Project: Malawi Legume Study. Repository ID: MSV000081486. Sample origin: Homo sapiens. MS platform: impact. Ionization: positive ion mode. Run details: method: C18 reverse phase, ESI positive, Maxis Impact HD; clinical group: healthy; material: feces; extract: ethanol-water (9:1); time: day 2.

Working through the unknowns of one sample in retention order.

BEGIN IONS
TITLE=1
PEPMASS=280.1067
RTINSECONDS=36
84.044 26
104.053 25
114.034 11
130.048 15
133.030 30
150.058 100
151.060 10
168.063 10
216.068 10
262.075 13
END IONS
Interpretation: By mass alone: 84.044 C4H6NO+. Commonly read as 84.044 (glutamate or glutamine fragment), though other structures fit.

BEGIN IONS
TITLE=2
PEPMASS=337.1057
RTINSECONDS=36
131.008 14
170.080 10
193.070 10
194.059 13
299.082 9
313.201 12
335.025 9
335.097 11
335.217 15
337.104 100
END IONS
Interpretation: Tentative composition C18H18NaO5+. This ion alone may not settle the call.

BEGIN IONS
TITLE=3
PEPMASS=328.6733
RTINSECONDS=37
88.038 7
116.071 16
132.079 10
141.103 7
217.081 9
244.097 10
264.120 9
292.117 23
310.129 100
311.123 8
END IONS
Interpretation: By mass alone: 116.071 C5H10NO2+, 88.038 C3H6NO2+.

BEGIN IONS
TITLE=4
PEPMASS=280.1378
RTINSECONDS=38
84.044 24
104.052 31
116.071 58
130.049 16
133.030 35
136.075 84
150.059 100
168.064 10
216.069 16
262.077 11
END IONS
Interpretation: By mass alone: 116.071 C5H10NO2+. Tentative formulas, best first: C15H22NO2S+, score 0.17.

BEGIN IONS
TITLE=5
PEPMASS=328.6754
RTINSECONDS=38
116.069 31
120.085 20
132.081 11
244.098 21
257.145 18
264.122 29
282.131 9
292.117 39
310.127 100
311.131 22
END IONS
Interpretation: By mass alone: 116.069 C5H10NO2+.

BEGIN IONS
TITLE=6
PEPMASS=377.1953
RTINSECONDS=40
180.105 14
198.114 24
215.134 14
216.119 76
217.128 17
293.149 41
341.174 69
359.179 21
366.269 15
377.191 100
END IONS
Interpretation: Precursor loses 2 H2O to 341.174.

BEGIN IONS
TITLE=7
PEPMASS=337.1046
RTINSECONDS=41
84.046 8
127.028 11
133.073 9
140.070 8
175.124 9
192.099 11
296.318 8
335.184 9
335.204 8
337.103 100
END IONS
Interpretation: Tentative composition C18H18NaO5+. This ion alone may not settle the call.

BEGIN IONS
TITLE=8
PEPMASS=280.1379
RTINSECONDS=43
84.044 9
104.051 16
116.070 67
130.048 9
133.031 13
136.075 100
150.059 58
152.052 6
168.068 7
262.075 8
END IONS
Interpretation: By mass alone: 116.070 C5H10NO2+, 84.044 C4H6NO+. Tentative formulas, best first: C15H22NO2S+, score 0.24.

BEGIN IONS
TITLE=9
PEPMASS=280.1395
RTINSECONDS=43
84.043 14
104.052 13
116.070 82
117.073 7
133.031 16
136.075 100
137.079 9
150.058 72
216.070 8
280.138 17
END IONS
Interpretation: By mass alone: 116.070 C5H10NO2+. Tentative formulas, best first: C12H26NO2S2+, score 0.19.

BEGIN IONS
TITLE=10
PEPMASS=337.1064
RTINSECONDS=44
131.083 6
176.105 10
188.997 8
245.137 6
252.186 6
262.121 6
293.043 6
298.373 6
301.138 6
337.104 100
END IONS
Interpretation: Tentative composition C18H18NaO5+. This ion alone may not settle the call.

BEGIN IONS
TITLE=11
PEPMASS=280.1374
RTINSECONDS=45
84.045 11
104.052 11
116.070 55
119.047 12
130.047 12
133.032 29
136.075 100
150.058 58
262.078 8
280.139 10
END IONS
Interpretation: Tentative formulas, best first: C15H22NO2S+, score 0.51. The first would be C15H21NO2S as [M+H]+. If C15H22NO2S+: fragments: 150.058 C5H12NO2S+, 136.075 C8H10NO+, 133.032 C5H9O2S+, 116.070 C5H10NO2+, 104.052 C4H10NS+, 84.045 C4H6NO+.

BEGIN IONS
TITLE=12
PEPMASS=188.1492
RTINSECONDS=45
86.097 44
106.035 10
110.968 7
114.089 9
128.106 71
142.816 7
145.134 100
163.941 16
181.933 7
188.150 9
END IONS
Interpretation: Not annotated.

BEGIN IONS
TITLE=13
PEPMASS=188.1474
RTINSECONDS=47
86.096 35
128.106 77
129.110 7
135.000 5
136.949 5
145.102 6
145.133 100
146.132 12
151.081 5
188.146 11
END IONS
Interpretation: By mass alone: 86.096 C5H12N+. Commonly read as 86.096 (leucine or isoleucine immonium), though other structures fit.

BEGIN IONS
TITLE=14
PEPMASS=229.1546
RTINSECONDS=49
84.082 5 C5H10N+
86.095 51
95.083 6
116.071 100 C5H10NO2+
117.074 6
181.951 9
182.000 5
186.958 8
204.963 12
229.157 88 C11H21N2O3+ (precursor)
END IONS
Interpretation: Ion C11H21N2O3+, likely [M+H]+ of C11H20N2O3; structure open. Class: Carboxylic acids and derivatives. A better scan would help confirm this. Confidence 0.91.
Candidates for C11H20N2O3 [M+H]+, with the chance of each: 0.09 H-Ile-Pro-OH, CCC(C)C(N)C(=O)N1CCCC1C(=O)O | 0.07 Leucylproline, CC(C)CC(N)C(=O)N1CCCC1C(=O)O | 0.84 none of these

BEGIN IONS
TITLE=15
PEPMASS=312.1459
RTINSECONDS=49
120.081 19 C8H10N+
132.080 22 C9H10N+
145.071 26
149.061 16
174.094 17
176.107 19 C11H14NO+
220.140 16
248.128 30 C14H18NO3+ (loss of CH2O2 + H2O)
276.126 34
294.133 100 C15H20NO5+ (loss of H2O)
END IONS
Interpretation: Ion C15H22NO6+, likely [M+H]+ of C15H21NO6; structure open. A better scan would help confirm this. Confidence 0.70.

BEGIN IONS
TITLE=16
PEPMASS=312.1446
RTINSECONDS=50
120.077 11
130.066 6 C9H8N+
132.081 8 C9H10N+
145.072 15
213.125 15
248.128 39 C14H18NO3+ (loss of CH2O2 + H2O)
266.146 7
276.121 16 C15H18NO4+ (loss of 2 H2O)
294.134 100 C15H20NO5+ (loss of H2O)
295.138 20
END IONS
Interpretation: Ion C15H22NO6+, likely [M+H]+ of C15H21NO6; structure open. A better scan would help confirm this. Confidence 0.70.

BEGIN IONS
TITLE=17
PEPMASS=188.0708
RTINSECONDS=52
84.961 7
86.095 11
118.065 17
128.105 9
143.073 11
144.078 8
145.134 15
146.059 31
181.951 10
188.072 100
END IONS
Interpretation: Composition C11H10NO2+; not identified further.

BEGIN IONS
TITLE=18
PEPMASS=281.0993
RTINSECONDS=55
84.043 12
122.025 6
133.031 16
136.063 100 C5H6N5+
150.059 25
151.060 11
152.053 7
162.042 28 C6H4N5O+
262.128 7
281.101 41 C10H13N6O4+ (precursor)
END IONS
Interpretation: Ion C10H13N6O4+, likely [M+H]+ of C10H12N6O4; structure open. A better scan would help confirm this. Confidence 0.84.

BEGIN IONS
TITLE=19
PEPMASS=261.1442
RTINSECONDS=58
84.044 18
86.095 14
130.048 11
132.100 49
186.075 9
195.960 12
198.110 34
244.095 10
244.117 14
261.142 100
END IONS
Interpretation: Precursor loses NH3 to 244.117, C5H7NO3 to 132.100.

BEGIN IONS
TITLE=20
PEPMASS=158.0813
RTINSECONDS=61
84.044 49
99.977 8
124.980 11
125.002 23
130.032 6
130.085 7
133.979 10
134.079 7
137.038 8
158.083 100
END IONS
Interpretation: Ion C7H12NO3+, likely [M+H]+ of C7H11NO3; structure open.

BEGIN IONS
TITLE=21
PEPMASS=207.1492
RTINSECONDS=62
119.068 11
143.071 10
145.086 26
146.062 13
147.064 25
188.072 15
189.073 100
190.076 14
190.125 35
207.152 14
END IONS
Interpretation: Composition C12H19N2O+; not identified further. A better scan would help confirm this. Some main peaks are unassigned, so the spectrum may be mixed.

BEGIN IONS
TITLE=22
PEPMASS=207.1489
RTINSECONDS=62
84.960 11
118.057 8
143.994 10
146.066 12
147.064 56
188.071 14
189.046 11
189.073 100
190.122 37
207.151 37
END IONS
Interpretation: Composition C12H19N2O+; not identified further. A better scan would help confirm this. Some main peaks are unassigned, so the spectrum may be mixed.

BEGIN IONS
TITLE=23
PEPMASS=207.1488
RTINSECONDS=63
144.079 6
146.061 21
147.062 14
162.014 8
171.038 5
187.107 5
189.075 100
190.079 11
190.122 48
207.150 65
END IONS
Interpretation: Composition C12H19N2O+; not identified further. A better scan would help confirm this. Some main peaks are unassigned, so the spectrum may be mixed.

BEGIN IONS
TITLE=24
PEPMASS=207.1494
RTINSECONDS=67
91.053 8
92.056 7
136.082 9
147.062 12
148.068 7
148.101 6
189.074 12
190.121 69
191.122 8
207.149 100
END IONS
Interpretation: Ion C12H19N2O+, likely [M+H]+ of C12H18N2O; structure open.

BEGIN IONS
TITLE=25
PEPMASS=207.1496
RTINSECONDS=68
89.107 4 C4H13N2+
91.053 11 C7H7+
99.082 4
117.070 4 C9H9+ (loss of C3H10N2O)
146.064 4
147.061 6
160.038 5
190.124 70 C12H16NO+ (loss of NH3)
191.123 9
207.149 100 C12H19N2O+ (precursor)
END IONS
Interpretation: Ion C12H19N2O+, likely [M+H]+ of C12H18N2O; structure open. A better scan would help confirm this. Confidence 0.79.

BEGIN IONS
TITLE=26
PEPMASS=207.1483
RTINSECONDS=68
89.108 5 C4H13N2+
91.052 21
118.990 4
136.075 5 C8H10NO+ (loss of C4H9N)
158.047 6
189.076 16
190.123 100 C12H16NO+ (loss of NH3)
191.090 4
191.126 7
207.151 72 C12H19N2O+ (precursor)
END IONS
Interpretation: Ion C12H19N2O+, likely [M+H]+ of C12H18N2O; structure open. A better scan would help confirm this. Confidence 0.79.

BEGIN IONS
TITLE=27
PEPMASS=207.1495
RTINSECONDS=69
91.051 5
149.057 8
152.993 5
155.969 4
162.111 4
189.077 6
190.122 73 C12H16NO+ (loss of NH3)
190.937 7
191.123 10
207.148 100 C12H19N2O+ (precursor)
END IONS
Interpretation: Tentative composition C12H19N2O+. Confidence 0.63.
Candidates for C12H18N2O [M+H]+, with the chance of each: 0.16 1-(4-morpholin-4-ylphenyl)ethanamine, CC(N)c1ccc(N2CCOCC2)cc1 | 0.06 2-(2-aminoethyl)-4-pyrrolidin-1-ylphenol, NCCc1cc(N2CCCC2)ccc1O | 0.78 none of these

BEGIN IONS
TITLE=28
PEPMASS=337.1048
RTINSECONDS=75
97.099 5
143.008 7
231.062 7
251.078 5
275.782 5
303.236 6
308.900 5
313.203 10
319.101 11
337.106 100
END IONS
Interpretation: Tentative composition C18H18NaO5+. This ion alone may not settle the call.

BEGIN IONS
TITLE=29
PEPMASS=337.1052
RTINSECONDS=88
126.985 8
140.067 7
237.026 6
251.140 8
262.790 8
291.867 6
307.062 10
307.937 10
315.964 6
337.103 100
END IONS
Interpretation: Composition C18H18NaO5+; not identified further. This ion alone may not settle the call.

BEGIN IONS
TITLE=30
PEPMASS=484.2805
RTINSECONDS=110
116.068 14
143.117 6
166.076 6
171.113 15 C8H15N2O2+
213.123 100 C10H17N2O3+
214.124 16
263.081 6 C16H11N2O2+
314.166 20 C9H24N5O7+
373.096 7
402.855 10
END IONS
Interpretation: Tentative composition C22H38N5O7+. A better scan would help confirm this. Confidence 0.69.

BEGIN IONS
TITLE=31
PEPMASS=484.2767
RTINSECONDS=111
172.108 8 C7H14N3O2+
213.079 12
213.124 100 C10H17N2O3+
214.124 14 C14H16NO+
268.048 8
272.156 11 C7H22N5O6+
314.176 18 C19H24NO3+
315.191 8 C15H27N2O5+
432.454 9
484.283 31 C22H38N5O7+ (precursor)
END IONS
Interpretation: Ion C22H38N5O7+, likely [M+H]+ of C22H37N5O7; structure open. A better scan would help confirm this. Confidence 0.89.

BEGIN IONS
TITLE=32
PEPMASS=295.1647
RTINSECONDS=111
86.096 10 C5H12N+
120.047 11
120.083 13
121.065 10 C8H9O+
132.106 10
136.075 100 C8H10NO+
153.005 11
248.080 12
249.155 11
295.166 29 C15H23N2O4+ (precursor)
END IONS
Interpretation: [M+H]+ of C15H22N2O4; a weak lead is H-Tyr-Ile-OH, CCC(C)C(NC(=O)C(N)Cc1ccc(O)cc1)C(=O)O or something close to it. Class: Carboxylic acids and derivatives. Confidence 0.57.
Candidates for C15H22N2O4 [M+H]+, with the chance of each: 0.14 H-Tyr-Leu-OH, CC(C)CC(NC(=O)C(N)Cc1ccc(O)cc1)C(=O)O | 0.07 H-Tyr-Ile-OH, CCC(C)C(NC(=O)C(N)Cc1ccc(O)cc1)C(=O)O | 0.79 none of these

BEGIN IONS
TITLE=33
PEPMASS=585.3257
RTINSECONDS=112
171.113 18 C8H15N2O2+
217.119 36
296.164 9 C19H22NO2+
314.170 100 C14H24N3O5+
315.180 19
337.202 7 C19H29O5+
413.972 7
415.214 12
574.017 7
585.327 51 C26H45N6O9+ (precursor)
END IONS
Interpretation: Ion C26H45N6O9+, likely [M+H]+ of C26H44N6O9; structure open. Class: Polypeptides. A better scan would help confirm this. Confidence 0.90.
Candidates for C26H44N6O9 [M+H]+, with the chance of each: 0.12 CC(N)C(=O)NC(C(=O)NC(C(=O)N1CCCC1C(=O)N1CCCC1C(=O)NC(C(=O)O)C(C)O)C(C)O)C(C)C (in silico) | 0.88 none of these

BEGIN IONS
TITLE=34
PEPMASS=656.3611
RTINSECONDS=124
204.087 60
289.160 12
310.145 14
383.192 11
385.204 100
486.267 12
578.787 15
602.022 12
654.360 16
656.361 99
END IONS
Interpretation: Ion C29H50N7O10+, likely [M+H]+ of C29H49N7O10; structure open. Class: Polypeptides. A better scan would help confirm this. Confidence 0.85.
Candidates for C29H49N7O10 [M+H]+, with the chance of each: 0.12 CC(N)C(=O)NC(C(=O)NC(C(=O)N1CCCC1C(=O)N1CCCC1C(=O)NC(C(=O)NC(C)C(=O)O)C(C)O)C(C)O)C(C)C (in silico) | 0.88 none of these
